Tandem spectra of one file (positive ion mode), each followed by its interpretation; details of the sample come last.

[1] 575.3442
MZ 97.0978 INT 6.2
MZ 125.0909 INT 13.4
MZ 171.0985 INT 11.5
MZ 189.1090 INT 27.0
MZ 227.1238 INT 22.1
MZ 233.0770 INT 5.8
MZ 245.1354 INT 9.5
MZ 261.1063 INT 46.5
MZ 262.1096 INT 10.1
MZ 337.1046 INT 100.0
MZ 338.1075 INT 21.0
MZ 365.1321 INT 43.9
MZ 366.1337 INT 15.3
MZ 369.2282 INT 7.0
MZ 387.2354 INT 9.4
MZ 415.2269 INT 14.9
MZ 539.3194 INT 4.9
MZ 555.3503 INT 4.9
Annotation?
Best ion formula, uncertain: C29H51O11+. This scan alone may not settle the call. Much of the strong signal is not assigned to this ion. Elutes at 360 s.

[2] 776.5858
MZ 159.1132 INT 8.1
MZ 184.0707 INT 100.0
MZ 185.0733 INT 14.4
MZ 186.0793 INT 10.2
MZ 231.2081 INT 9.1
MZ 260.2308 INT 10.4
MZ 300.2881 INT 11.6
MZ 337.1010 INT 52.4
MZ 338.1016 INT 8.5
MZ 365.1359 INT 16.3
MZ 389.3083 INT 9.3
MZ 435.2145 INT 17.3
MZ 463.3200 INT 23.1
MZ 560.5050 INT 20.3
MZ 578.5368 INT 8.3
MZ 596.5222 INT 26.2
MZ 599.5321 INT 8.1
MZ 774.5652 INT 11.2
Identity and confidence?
Precursor loses C6H12O6 to 596.5222. No confident formula. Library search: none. Elutes at 525 s.

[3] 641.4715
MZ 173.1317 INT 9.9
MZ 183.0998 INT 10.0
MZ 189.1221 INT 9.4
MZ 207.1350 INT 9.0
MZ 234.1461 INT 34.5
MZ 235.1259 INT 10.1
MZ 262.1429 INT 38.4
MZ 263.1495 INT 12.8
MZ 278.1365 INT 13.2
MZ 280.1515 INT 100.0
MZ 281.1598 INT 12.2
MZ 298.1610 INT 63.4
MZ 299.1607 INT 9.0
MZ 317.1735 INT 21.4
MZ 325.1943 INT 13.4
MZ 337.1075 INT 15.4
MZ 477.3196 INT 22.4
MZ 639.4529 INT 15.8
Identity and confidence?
Small ions: 173.1317 C13H17+. No confident formula. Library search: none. Elutes at 573 s.

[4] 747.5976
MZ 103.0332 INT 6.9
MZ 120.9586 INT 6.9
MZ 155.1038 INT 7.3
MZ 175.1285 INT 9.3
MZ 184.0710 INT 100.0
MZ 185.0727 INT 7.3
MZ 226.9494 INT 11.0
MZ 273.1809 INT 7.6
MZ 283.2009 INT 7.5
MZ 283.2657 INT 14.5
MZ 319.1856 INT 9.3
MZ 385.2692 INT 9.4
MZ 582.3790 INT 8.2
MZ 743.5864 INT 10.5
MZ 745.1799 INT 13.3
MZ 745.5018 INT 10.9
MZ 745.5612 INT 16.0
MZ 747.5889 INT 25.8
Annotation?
Best ion formula, uncertain: C41H84N2O7P+. Elutes at 736 s.

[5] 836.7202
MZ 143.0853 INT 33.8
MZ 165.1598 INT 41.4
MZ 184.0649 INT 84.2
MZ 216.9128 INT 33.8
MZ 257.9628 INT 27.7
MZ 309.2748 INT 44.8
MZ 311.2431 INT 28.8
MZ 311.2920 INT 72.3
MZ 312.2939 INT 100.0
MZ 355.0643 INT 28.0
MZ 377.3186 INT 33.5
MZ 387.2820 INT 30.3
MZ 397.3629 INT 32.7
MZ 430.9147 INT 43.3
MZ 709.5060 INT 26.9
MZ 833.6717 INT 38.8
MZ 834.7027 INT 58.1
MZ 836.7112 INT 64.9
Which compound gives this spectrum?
Small ions: 143.0853 C11H11+. No confident formula. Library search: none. Elutes at 772 s.

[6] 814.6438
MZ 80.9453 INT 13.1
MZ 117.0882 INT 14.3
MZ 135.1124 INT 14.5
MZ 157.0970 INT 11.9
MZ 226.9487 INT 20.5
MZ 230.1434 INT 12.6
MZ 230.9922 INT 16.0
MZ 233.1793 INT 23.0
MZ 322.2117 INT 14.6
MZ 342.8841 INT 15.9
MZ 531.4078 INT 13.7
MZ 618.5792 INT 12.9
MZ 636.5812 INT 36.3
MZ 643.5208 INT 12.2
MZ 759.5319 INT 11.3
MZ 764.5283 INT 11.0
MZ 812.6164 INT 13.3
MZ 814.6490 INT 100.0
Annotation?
Small ions: 157.0970 C7H13N2O2+, 135.1124 C5H15N2O2+. No confident formula. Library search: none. Elutes at 777 s.

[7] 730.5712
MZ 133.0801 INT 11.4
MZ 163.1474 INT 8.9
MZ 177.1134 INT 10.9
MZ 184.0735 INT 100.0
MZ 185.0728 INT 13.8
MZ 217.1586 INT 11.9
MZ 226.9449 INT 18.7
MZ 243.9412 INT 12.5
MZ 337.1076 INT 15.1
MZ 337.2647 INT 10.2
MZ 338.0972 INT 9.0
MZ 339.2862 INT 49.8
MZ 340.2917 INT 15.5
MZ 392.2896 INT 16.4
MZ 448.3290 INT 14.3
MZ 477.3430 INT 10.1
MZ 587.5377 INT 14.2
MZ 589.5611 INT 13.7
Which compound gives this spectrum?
Best ion formula, uncertain: C41H81NO7P+. Class: Glycerophospholipids. (p = 0.83). Elutes at 790 s.
Peaks: m/z 163.1474 C12H19+; m/z 184.0735 C5H15NO4P+; m/z 217.1586 C15H21O+; m/z 392.2896 C20H43NO4P+; m/z 587.5377 C39H71O3+

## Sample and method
Organism or sample type: Homo sapiens
MS platform: maXis
Study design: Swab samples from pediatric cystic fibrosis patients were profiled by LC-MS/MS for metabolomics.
Method: maXis LC-MS/MS
Clinical group: pediatric cystic fibrosis
Study: Pediatric CF samples
Tags: Cystic fibrosis, pediatric
Accession: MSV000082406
